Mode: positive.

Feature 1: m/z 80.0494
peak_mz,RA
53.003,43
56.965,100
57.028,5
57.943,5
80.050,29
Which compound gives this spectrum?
Composition C5H6N+; not identified further. Possibly formed in the source. Much of the strong signal is not assigned to this ion. Retention 7.8 min.

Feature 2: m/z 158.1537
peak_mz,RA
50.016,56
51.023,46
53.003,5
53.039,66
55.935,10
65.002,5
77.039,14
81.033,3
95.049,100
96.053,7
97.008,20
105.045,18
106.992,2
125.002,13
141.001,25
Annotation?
Tentative composition C9H20NO+. This spectrum alone may not be enough to confirm it. Much of the strong signal is not assigned to this ion. Retention 7.8 min.

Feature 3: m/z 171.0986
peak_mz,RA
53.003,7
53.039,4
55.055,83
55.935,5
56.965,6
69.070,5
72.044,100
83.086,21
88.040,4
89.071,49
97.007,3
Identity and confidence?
No confident match or formula. Retention 7.8 min.

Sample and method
Organism: Homo sapiens
Instrument: Q Exactive
Study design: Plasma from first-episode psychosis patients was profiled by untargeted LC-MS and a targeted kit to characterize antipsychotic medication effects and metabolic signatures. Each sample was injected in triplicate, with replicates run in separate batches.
Material: plasma
Clinical group: first episode psychosis
Study: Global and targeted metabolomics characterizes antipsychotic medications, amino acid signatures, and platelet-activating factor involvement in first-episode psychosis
